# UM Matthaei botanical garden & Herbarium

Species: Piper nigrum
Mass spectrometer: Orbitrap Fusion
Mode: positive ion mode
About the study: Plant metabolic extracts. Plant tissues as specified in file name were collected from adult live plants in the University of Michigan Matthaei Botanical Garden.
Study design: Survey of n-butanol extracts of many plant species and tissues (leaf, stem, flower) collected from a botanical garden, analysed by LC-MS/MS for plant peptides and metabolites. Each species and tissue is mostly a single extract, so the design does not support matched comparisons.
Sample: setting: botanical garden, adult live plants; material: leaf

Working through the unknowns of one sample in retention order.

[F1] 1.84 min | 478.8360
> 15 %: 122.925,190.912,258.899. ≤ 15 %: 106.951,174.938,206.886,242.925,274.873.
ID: Reads as inorganic or metal-containing ion. Confidence 0.80.

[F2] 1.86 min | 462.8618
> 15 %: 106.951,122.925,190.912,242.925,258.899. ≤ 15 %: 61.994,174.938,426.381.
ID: Reads as inorganic or metal-containing ion. Confidence 0.80.

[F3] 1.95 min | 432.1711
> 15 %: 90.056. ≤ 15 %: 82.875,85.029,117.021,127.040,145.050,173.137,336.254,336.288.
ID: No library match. Candidate ion formulas, none certain: C15H30NO13+, score 0.51. If C15H30NO13+: assigned ions: 145.050 C6H9O4+, 127.040 C6H7O3+, 85.029 C4H5O2+.

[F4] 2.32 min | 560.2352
> 15 %: 137.060 [C8H9O2+],154.086 [C8H12NO2+]. ≤ 15 %: 152.070 [C8H10NO2+],167.071 [C9H11O3+],184.097 [C9H14NO3+],336.202 [C15H30NO7+],336.239,436.652,449.113,466.249.
ID: C25H38NO13+; most likely C25H37NO13 as [M+H]+. No structure assigned. Class: Carboxylic acids and derivatives. This scan alone may not settle the call. Confidence 0.78.

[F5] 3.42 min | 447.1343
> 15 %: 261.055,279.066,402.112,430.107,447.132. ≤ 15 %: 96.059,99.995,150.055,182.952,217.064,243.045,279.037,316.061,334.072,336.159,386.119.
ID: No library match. Candidate ion formulas, none certain: C20H23N4O6S+, score 0.78; C23H24N2NaO4S+, score 0.16. If C20H23N4O6S+: assigned ions: 430.107 C20H20N3O6S+, 402.112 C19H20N3O5S+, 279.037 C10H7N4O6+. Losses from the precursor: NH3 to 430.107, CH3NO to 402.112.

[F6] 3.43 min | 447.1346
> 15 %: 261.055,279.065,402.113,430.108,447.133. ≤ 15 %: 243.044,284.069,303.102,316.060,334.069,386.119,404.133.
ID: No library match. Candidate ion formulas, none certain: C28H19N2O4+, score 0.59; C20H23N4O6S+, score 0.25; C25H20FN2O5+, score 0.12. If C28H19N2O4+: fragment formulas: 430.108 C28H16NO4+, 402.113 C27H16NO3+, 316.060 C19H10NO4+, 279.065 C17H11O4+, 261.055 C17H9O3+. Losses from the precursor: NH3 to 430.108, CH3NO to 402.113.

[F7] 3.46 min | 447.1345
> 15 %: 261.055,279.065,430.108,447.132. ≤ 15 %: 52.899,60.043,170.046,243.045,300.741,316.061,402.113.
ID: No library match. Candidate ion formulas, none certain: C28H19N2O4+, score 0.51; C20H23N4O6S+, score 0.44. If C28H19N2O4+: fragment formulas: 430.108 C28H16NO4+, 402.113 C27H16NO3+, 316.061 C19H10NO4+, 279.065 C17H11O4+, 261.055 C17H9O3+. Losses from the precursor: NH3 to 430.108, CH3NO to 402.113.

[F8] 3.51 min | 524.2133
> 15 %: 161.060 [C10H9O2+],191.070 [C11H11O3+],192.078 [C11H12O3+•],193.085 [C11H13O3+],315.123 [C18H19O5+],327.122 [C19H19O5+],336.160,345.133 [C19H21O6+],362.159 [C19H24NO6+],524.211 [precursor]. ≤ 15 %: 54.032,82.872,85.029 [C4H5O2+],113.038,125.141,139.053,152.071 [C8H10NO2+],194.092,209.080 [C11H13O4+],295.096,336.118,351.834,425.273,506.200.
ID: C25H34NO11+; most likely C25H33NO11 as [M+H]+. No structure assigned. Confidence 0.84.

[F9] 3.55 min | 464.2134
> 15 %: 71.050 [C4H7O+],85.029 [C4H5O2+],129.055 [C6H9O3+],147.065 [C6H11O4+]. ≤ 15 %: 58.021,75.045 [C3H7O2+],83.049 [C5H7O+],111.044 [C6H7O2+],121.065 [C8H9O+],127.039 [C6H7O3+],145.049 [C6H9O4+],164.091 [C6H14NO4+],187.075 [C12H11O2+],205.087 [C12H13O3+],231.084,336.074,410.935,425.228,428.216.
ID: [M+NH4]+ of C20H30O11; a weak lead is CC1OC(OCC2OC(OCCc3ccc(O)cc3)C(O)C(O)C2O)C(O)C(O)C1O or something close to it. Class: Organooxygen compounds. Confidence 0.51.
Possible structures for C20H30O11 [M+NH4]+ (probability): 0.08 crosatoside B, CC1OC(OC2C(OCCc3ccc(O)cc3)OC(CO)C(O)C2O)C(O)C(O)C1O; 0.07 CC1OC(OCC2OC(Oc3ccc(CCO)cc3)C(O)C(O)C2O)C(O)C(O)C1O; 0.05 CC1OC(OCC2OC(OCCc3ccc(O)cc3)C(O)C(O)C2O)C(O)C(O)C1O; 0.80 none of these

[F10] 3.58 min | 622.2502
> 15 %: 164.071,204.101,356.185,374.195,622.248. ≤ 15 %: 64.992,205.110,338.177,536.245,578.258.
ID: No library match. Candidate ion formulas, none certain: C30H40NO13+, score 0.73. If C30H40NO13+: main product ions: 578.258 C29H40NO11+, 374.195 C21H28NO5+, 356.185 C21H26NO4+, 338.177 C21H24NO3+, 204.101 C12H14NO2+, 164.071 C9H10NO2+.

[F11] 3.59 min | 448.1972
> 15 %: 269.117 [C17H17O3+],286.144 [C17H20NO3+],448.197 [precursor]. ≤ 15 %: 92.983,107.050 [C7H7O+],121.065,128.153,137.060,143.050,178.086,272.315,336.041,336.075,425.112.
ID: [M+H]+ of C23H29NO8; a weak lead is COc1cc2c(cc1O)C(Cc1ccc(OC3OC(CO)C(O)C(O)C3O)cc1)NCC2 or something close to it. Confidence 0.52.
Possible structures for C23H29NO8 [M+H]+ (probability): 0.10 COc1cc2c(cc1O)C(Cc1ccc(OC3OC(CO)C(O)C(O)C3O)cc1)NCC2; 0.90 none of these

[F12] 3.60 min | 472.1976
> 15 %: 58.066 [C3H8N+],310.144 [C19H20NO3+],472.197 [precursor]. ≤ 15 %: 79.999,170.143,217.224,239.105,299.966,336.135,379.399.
ID: Best ion formula, uncertain: C25H30NO8+. Confidence 0.59.

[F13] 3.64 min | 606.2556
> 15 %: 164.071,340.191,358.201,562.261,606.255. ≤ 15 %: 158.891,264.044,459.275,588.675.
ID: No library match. Candidate ion formulas, none certain: C30H40NO12+, score 0.50. If C30H40NO12+: fragments: 459.275 C27H39O6+, 358.201 C21H28NO4+, 340.191 C21H26NO3+, 164.071 C9H10NO2+.

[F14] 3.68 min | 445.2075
> 15 %: 247.133 [C15H19O3+],283.154 [C15H23O5+]. ≤ 15 %: 85.029 [C4H5O2+],121.102,127.040,183.118,201.128,219.139,229.121,445.207 [precursor].
ID: C21H33O10+; most likely C21H32O10 as [M+H]+. No structure assigned. Confidence 0.87.

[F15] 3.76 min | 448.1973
> 15 %: 286.143 [C17H20NO3+],448.198 [precursor]. ≤ 15 %: 107.050 [C7H7O+],147.044,175.075,178.086,255.102 [C16H15O3+],269.118 [C17H17O3+],431.162.
ID: [M+H]+ of C23H29NO8; a weak lead is COc1cc2c(cc1O)C(Cc1ccc(OC3OC(CO)C(O)C(O)C3O)cc1)NCC2 or something close to it. Confidence 0.52.
